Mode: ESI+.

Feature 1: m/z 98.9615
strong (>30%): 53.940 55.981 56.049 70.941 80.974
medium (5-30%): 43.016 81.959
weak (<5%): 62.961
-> Reads as inorganic or metal-containing ion.

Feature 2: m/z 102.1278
strong (>30%): 46.065 [C2H8N+] 58.065 [C3H8N+] 74.096 [C4H12N+] 102.128 [C6H16N+ (precursor)]
medium (5-30%): 41.039 [C3H5+] 44.050 [C2H6N+] 57.070 [C4H9+] 72.080 [C4H10N+]
weak (<5%): 45.033 56.935 57.934 72.936
-> [M+H]+ of C6H15N, probably Triethylamine, CCN(CC)CC. Likely class: Organonitrogen compounds.
Chance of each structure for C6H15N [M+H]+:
80% Triethylamine, CCN(CC)CC
20% other

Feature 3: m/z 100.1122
strong (>30%): 44.050 [C2H6N+] 55.054 [C4H7+] 58.029 72.080 [C4H10N+] 100.112 [C6H14N+ (precursor)]
medium (5-30%): 41.039 [C3H5+] 45.034 56.048 57.934 69.033 70.066 71.930 71.938 72.937 83.085 [C6H11+]
weak (<5%): 55.017 68.050 82.064
-> Best ion formula, uncertain: C6H14N+. The call may need more than this one scan.
Chance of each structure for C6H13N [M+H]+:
9% CC1CCCCN1
5% Cyclohexylamine, NC1CCCCC1
86% other

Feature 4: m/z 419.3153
strong (>30%): 57.070 [C4H9+] 71.086 [C5H11+] 85.101 [C6H13+] 149.022 [C8H5O3+]
medium (5-30%): 43.055 64.977 354.819 355.071
weak (<5%): 86.102 118.085 127.147 160.889 280.815 282.898 331.903 338.830 355.809 386.876
-> Best ion formula, uncertain: C26H43O4+. The call may need more than this one scan.

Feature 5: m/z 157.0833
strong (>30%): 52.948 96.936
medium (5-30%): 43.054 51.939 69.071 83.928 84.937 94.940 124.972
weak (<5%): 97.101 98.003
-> Reads as inorganic or metal-containing ion.

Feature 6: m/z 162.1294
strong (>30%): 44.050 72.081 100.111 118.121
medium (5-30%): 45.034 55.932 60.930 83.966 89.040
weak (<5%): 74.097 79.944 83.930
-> Small ions: 72.081 C4H10N+, 44.050 C2H6N+.

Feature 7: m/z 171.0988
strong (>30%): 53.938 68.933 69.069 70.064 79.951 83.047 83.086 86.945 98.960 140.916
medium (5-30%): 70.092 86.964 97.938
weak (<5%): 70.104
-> No confident match or formula.

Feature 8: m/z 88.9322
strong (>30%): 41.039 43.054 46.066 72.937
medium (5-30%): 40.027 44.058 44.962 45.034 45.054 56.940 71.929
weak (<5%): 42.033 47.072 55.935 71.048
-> Reads as iron adduct ion (FeHO2+).

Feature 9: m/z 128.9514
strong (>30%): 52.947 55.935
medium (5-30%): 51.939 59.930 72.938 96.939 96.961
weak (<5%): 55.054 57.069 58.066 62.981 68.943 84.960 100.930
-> Reads as inorganic or metal-containing ion.

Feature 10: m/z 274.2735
strong (>30%): 274.272 [C16H36NO2+ (precursor)]
medium (5-30%): 58.066 [C3H8N+] 70.065 [C4H8N+] 88.076 [C4H10NO+] 106.085 [C4H12NO2+] 149.106 165.873 168.867 230.247 [C14H32NO+] 256.260
weak (<5%): 43.055 57.070 [C4H9+] 138.878 161.090 166.874 172.858 181.894 230.104
-> The ion is C16H36NO2+. Likely class: Organonitrogen compounds.

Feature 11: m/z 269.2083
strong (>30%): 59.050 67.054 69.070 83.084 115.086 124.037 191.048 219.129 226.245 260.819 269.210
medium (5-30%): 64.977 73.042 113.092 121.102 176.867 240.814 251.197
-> Mass differences fit H2O to 251.197. Small ions: 69.070 C5H9+, 67.054 C5H7+, 59.050 C3H7O+.

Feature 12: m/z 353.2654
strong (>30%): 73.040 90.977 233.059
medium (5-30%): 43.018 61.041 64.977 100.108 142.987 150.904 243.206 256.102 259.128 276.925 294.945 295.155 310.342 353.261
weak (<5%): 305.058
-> Small ions: 73.040 C2H5N2O+, 43.018 C2H3O+.

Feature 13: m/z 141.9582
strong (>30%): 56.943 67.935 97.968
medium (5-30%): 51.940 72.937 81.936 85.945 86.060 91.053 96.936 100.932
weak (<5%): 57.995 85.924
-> Reads as inorganic or metal-containing ion.

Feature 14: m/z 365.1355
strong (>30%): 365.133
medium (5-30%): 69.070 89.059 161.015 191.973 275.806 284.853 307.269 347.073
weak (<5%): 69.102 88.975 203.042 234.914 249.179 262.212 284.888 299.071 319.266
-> Small ions: 89.059 C4H9O2+, 69.070 C5H9+.

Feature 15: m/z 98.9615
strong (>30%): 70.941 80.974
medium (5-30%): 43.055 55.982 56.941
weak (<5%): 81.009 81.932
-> Reads as inorganic or metal-containing ion.

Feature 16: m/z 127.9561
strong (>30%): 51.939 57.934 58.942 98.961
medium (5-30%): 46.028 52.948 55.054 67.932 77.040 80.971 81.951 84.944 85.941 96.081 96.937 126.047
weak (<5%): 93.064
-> Reads as inorganic or metal-containing ion.

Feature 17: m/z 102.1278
strong (>30%): 46.066 [C2H8N+] 58.065 [C3H8N+] 74.097 [C4H12N+] 102.127 [C6H16N+ (precursor)]
medium (5-30%): 41.039 [C3H5+] 44.050 [C2H6N+] 57.070 [C4H9+] 72.081 [C4H10N+]
weak (<5%): 55.935 56.049 56.940
-> [M+H]+ of C6H15N, probably Triethylamine, CCN(CC)CC. Likely class: Organonitrogen compounds.
Chance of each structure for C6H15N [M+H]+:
80% Triethylamine, CCN(CC)CC
20% other

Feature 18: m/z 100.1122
strong (>30%): 44.050 [C2H6N+] 55.055 [C4H7+] 58.029 71.930 72.081 [C4H10N+] 100.112 [C6H14N+ (precursor)]
medium (5-30%): 41.038 [C3H5+] 55.935 69.033 72.937 82.064 83.086 [C6H11+] 98.059
weak (<5%): 42.035 56.940 57.024 58.953 85.049
-> Best ion formula, uncertain: C6H14N+. The call may need more than this one scan.
Chance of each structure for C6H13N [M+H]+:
9% CC1CCCCN1
5% Cyclohexylamine, NC1CCCCC1
86% other

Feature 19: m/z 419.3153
strong (>30%): 57.069 [C4H9+] 71.085 [C5H11+] 85.101 [C6H13+] 149.022 [C8H5O3+]
medium (5-30%): 45.033 [C2H5O+] 71.048 [C4H7O+] 72.088 93.058 127.150 161.057 178.049 251.047 343.888
weak (<5%): 235.090 308.250 386.877
-> Best ion formula, uncertain: C26H43O4+. The call may need more than this one scan.

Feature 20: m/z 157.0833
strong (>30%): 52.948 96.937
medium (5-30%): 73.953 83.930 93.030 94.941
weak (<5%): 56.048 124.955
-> Reads as inorganic or metal-containing ion.

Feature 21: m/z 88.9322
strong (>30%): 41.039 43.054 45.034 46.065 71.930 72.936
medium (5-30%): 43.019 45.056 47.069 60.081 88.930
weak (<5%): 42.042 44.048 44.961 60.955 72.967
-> Reads as iron adduct ion (FeHO2+).

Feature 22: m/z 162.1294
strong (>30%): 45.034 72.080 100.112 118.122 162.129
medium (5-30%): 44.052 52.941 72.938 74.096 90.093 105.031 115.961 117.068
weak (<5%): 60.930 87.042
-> Small ions: 74.096 C4H12N+, 72.080 C4H10N+.

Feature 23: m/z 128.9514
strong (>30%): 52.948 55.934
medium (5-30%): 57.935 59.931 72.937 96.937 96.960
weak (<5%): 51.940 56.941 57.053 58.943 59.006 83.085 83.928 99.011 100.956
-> Reads as inorganic or metal-containing ion.

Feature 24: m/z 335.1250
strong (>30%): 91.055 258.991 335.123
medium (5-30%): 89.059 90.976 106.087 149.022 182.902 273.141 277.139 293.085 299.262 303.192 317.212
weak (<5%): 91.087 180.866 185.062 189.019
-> [M+Na]+ of C19H20O4; a weak lead is Benzyl butyl phthalate, CCCCOC(=O)c1ccccc1C(=O)OCc1ccccc1 or something close to it.

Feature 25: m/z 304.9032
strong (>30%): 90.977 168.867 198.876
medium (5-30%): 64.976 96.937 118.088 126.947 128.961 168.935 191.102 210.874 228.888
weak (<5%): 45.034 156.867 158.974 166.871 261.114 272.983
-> Reads as inorganic or metal-containing ion.

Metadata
Sample origin: Homo sapiens
Acquired on: 6545 Q-TOF LC/MS
Study: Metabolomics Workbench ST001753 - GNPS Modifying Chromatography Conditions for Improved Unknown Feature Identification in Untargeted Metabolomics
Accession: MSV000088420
